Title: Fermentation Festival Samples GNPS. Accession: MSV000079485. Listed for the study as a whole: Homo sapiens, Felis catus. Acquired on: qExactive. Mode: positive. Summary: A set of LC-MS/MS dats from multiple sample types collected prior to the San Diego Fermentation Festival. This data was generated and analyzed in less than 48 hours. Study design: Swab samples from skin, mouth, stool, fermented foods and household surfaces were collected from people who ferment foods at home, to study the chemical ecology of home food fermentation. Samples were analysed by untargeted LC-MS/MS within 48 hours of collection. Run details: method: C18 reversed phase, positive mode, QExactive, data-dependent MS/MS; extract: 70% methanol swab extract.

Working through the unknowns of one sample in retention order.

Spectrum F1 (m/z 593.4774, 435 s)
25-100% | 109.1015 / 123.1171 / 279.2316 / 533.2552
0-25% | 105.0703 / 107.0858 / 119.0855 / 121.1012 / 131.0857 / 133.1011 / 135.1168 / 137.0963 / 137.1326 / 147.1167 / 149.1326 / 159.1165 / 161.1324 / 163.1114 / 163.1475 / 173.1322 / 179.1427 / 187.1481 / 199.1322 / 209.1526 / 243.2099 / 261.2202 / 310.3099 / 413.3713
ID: Small ions: 173.1322 C13H17+, 161.1324 C12H17+, 159.1165 C12H15+, 149.1326 C11H17+, 147.1167 C11H15+, 137.1326 C10H17+, 137.0963 C9H13O+, 135.1168 C10H15+, 133.1011 C10H13+, 131.0857 C10H11+, 123.1171 C9H15+, 119.0855 C9H11+, 109.1015 C8H13+, 107.0858 C8H11+.

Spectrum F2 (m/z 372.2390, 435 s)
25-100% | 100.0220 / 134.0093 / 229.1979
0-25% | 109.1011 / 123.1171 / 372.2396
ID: Small ions: 123.1171 C9H15+, 109.1011 C8H13+.

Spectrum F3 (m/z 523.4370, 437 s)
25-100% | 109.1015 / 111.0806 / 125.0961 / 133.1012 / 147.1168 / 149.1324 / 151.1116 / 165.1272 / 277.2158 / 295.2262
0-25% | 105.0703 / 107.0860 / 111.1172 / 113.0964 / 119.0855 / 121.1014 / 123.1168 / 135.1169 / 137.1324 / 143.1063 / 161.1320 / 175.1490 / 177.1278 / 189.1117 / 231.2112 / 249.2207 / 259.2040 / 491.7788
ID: Small ions: 165.1272 C11H17O+, 161.1320 C12H17+, 151.1116 C10H15O+, 149.1324 C11H17+, 147.1168 C11H15+, 143.1063 C8H15O2+, 137.1324 C10H17+, 135.1169 C10H15+, 133.1012 C10H13+, 125.0961 C8H13O+, 123.1168 C9H15+, 119.0855 C9H11+, 113.0964 C7H13O+, 111.1172 C8H15+, 111.0806 C7H11O+, 109.1015 C8H13+, 107.0860 C8H11+, 105.0703 C8H9+.

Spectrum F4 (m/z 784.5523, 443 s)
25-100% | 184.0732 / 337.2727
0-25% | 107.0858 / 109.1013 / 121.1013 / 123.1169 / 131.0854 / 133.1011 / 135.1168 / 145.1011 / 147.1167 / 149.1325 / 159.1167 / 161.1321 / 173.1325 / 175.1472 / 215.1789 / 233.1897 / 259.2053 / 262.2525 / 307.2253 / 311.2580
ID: Small ions: 173.1325 C13H17+, 161.1321 C12H17+, 159.1167 C12H15+, 149.1325 C11H17+, 147.1167 C11H15+, 145.1011 C11H13+, 135.1168 C10H15+, 133.1011 C10H13+, 131.0854 C10H11+, 123.1169 C9H15+, 109.1013 C8H13+, 107.0858 C8H11+.

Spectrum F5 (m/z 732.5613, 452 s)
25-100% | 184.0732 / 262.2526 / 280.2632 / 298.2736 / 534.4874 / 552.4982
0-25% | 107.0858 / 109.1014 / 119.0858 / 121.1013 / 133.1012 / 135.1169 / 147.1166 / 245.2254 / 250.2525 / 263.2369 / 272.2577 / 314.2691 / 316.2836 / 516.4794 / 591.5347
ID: Small ions: 147.1166 C11H15+, 135.1169 C10H15+, 133.1012 C10H13+, 119.0858 C9H11+, 109.1014 C8H13+, 107.0858 C8H11+.

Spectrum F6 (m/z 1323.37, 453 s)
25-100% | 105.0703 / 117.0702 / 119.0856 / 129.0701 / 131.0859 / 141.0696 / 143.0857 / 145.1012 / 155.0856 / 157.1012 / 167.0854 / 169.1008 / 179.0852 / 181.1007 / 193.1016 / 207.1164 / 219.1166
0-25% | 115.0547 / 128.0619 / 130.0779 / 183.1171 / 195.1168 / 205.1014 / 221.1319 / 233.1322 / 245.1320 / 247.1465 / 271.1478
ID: Small ions: 169.1008 C13H13+, 157.1012 C12H13+, 155.0856 C12H11+, 145.1012 C11H13+, 143.0857 C11H11+, 141.0696 C11H9+, 131.0859 C10H11+, 129.0701 C10H9+, 119.0856 C9H11+, 117.0702 C9H9+, 115.0547 C9H7+, 105.0703 C8H9+.

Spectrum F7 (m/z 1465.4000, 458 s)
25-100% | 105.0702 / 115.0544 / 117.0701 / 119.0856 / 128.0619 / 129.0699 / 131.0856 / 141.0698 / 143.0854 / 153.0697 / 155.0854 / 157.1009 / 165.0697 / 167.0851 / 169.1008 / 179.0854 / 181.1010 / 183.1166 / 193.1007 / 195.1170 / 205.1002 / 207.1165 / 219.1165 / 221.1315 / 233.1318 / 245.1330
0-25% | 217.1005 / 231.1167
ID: Small ions: 169.1008 C13H13+, 157.1009 C12H13+, 155.0854 C12H11+, 143.0854 C11H11+, 141.0698 C11H9+, 131.0856 C10H11+, 129.0699 C10H9+, 119.0856 C9H11+, 117.0701 C9H9+, 115.0544 C9H7+, 105.0702 C8H9+.

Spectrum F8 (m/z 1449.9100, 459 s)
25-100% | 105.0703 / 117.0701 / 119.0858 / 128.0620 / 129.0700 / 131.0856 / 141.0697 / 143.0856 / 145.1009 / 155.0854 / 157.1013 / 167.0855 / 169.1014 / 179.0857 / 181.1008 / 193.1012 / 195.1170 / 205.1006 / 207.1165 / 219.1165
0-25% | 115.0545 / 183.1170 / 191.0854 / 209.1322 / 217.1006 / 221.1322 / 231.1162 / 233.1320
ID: Small ions: 169.1014 C13H13+, 157.1013 C12H13+, 155.0854 C12H11+, 145.1009 C11H13+, 143.0856 C11H11+, 141.0697 C11H9+, 131.0856 C10H11+, 129.0700 C10H9+, 119.0858 C9H11+, 117.0701 C9H9+, 115.0545 C9H7+, 105.0703 C8H9+.

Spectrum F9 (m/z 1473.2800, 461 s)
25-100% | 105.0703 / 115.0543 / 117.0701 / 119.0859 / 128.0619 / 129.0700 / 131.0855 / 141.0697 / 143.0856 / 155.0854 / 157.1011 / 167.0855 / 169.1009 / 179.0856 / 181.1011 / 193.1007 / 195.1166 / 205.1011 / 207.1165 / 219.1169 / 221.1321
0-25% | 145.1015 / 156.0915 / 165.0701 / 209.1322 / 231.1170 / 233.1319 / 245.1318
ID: Small ions: 169.1009 C13H13+, 157.1011 C12H13+, 155.0854 C12H11+, 145.1015 C11H13+, 143.0856 C11H11+, 141.0697 C11H9+, 131.0855 C10H11+, 129.0700 C10H9+, 119.0859 C9H11+, 117.0701 C9H9+, 115.0543 C9H7+, 105.0703 C8H9+.

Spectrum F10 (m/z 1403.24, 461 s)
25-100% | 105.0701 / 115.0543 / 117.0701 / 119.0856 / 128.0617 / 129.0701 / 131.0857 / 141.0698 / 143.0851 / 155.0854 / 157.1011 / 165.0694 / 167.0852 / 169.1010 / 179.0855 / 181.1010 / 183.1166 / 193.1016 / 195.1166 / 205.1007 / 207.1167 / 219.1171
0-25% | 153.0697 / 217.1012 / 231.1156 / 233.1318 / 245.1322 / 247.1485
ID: Small ions: 169.1010 C13H13+, 157.1011 C12H13+, 155.0854 C12H11+, 143.0851 C11H11+, 141.0698 C11H9+, 131.0857 C10H11+, 129.0701 C10H9+, 119.0856 C9H11+, 117.0701 C9H9+, 115.0543 C9H7+, 105.0701 C8H9+.

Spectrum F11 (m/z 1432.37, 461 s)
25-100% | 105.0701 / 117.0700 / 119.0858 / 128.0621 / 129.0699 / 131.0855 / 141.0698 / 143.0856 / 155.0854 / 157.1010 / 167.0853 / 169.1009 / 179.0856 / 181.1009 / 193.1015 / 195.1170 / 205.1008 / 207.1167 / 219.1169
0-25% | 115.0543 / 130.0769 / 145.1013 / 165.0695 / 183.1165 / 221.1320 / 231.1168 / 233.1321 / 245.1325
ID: Small ions: 169.1009 C13H13+, 157.1010 C12H13+, 155.0854 C12H11+, 145.1013 C11H13+, 143.0856 C11H11+, 141.0698 C11H9+, 131.0855 C10H11+, 129.0699 C10H9+, 119.0858 C9H11+, 117.0700 C9H9+, 115.0543 C9H7+, 105.0701 C8H9+.

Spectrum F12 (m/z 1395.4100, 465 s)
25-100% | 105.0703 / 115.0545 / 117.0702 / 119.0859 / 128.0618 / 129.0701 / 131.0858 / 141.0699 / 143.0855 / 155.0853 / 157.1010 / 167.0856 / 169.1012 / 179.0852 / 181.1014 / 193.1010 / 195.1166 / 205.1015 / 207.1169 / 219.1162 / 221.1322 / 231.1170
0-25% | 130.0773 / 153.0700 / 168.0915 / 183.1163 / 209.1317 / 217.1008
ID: Small ions: 169.1012 C13H13+, 157.1010 C12H13+, 155.0853 C12H11+, 143.0855 C11H11+, 141.0699 C11H9+, 131.0858 C10H11+, 129.0701 C10H9+, 119.0859 C9H11+, 117.0702 C9H9+, 115.0545 C9H7+, 105.0703 C8H9+.

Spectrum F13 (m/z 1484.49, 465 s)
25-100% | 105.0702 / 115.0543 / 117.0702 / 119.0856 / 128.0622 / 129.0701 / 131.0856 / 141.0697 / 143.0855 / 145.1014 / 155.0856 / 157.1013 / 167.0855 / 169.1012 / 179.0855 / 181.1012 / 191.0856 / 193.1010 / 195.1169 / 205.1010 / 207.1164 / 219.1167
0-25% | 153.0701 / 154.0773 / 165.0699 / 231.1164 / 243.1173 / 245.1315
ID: Small ions: 169.1012 C13H13+, 157.1013 C12H13+, 155.0856 C12H11+, 145.1014 C11H13+, 143.0855 C11H11+, 141.0697 C11H9+, 131.0856 C10H11+, 129.0701 C10H9+, 119.0856 C9H11+, 117.0702 C9H9+, 115.0543 C9H7+, 105.0702 C8H9+.

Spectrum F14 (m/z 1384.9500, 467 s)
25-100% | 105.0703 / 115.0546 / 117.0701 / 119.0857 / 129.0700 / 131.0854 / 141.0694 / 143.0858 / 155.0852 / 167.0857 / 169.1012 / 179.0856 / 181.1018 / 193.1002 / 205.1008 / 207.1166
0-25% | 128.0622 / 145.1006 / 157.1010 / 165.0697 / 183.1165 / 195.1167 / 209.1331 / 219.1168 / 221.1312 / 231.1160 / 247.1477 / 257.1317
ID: Small ions: 169.1012 C13H13+, 157.1010 C12H13+, 155.0852 C12H11+, 145.1006 C11H13+, 143.0858 C11H11+, 141.0694 C11H9+, 131.0854 C10H11+, 129.0700 C10H9+, 119.0857 C9H11+, 117.0701 C9H9+, 115.0546 C9H7+, 105.0703 C8H9+.

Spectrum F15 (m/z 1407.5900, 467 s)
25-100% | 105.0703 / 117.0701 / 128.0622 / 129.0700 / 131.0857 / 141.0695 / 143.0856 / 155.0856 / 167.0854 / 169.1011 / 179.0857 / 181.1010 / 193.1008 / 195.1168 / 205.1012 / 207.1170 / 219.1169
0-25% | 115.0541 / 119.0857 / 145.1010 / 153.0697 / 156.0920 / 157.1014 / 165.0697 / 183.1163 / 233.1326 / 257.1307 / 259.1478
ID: Small ions: 169.1011 C13H13+, 157.1014 C12H13+, 155.0856 C12H11+, 145.1010 C11H13+, 143.0856 C11H11+, 141.0695 C11H9+, 131.0857 C10H11+, 129.0700 C10H9+, 119.0857 C9H11+, 117.0701 C9H9+, 115.0541 C9H7+, 105.0703 C8H9+.

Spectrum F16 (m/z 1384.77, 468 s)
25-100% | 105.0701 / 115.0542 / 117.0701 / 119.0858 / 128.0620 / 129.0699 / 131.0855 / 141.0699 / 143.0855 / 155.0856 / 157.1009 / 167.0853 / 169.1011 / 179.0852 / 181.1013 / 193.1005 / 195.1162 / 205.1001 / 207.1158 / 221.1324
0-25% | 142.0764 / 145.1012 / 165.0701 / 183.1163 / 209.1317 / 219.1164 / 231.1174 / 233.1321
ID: Small ions: 169.1011 C13H13+, 157.1009 C12H13+, 155.0856 C12H11+, 145.1012 C11H13+, 143.0855 C11H11+, 141.0699 C11H9+, 131.0855 C10H11+, 129.0699 C10H9+, 119.0858 C9H11+, 117.0701 C9H9+, 115.0542 C9H7+, 105.0701 C8H9+.

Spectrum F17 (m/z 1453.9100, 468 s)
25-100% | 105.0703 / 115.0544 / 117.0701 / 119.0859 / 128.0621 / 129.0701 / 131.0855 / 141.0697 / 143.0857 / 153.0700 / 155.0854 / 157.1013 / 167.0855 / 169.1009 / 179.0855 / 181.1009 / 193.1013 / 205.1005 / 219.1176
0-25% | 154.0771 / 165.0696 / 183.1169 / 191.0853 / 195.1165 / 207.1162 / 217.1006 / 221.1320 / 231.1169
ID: Small ions: 169.1009 C13H13+, 157.1013 C12H13+, 155.0854 C12H11+, 143.0857 C11H11+, 141.0697 C11H9+, 131.0855 C10H11+, 129.0701 C10H9+, 119.0859 C9H11+, 117.0701 C9H9+, 115.0544 C9H7+, 105.0703 C8H9+.

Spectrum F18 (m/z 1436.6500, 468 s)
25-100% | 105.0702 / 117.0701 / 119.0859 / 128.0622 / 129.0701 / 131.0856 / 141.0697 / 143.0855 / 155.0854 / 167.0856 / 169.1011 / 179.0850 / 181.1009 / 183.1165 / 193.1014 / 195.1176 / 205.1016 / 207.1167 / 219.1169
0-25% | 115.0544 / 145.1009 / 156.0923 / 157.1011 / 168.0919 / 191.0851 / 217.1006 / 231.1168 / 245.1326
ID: Small ions: 169.1011 C13H13+, 157.1011 C12H13+, 155.0854 C12H11+, 145.1009 C11H13+, 143.0855 C11H11+, 141.0697 C11H9+, 131.0856 C10H11+, 129.0701 C10H9+, 119.0859 C9H11+, 117.0701 C9H9+, 115.0544 C9H7+, 105.0702 C8H9+.

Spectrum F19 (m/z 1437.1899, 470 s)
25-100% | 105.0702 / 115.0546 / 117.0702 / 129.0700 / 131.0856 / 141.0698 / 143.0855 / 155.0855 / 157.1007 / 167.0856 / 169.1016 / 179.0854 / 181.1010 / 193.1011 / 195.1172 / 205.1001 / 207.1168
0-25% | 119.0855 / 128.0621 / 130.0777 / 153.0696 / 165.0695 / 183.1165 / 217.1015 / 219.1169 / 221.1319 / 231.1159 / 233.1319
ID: Small ions: 169.1016 C13H13+, 157.1007 C12H13+, 155.0855 C12H11+, 143.0855 C11H11+, 141.0698 C11H9+, 131.0856 C10H11+, 129.0700 C10H9+, 119.0855 C9H11+, 117.0702 C9H9+, 115.0546 C9H7+, 105.0702 C8H9+.
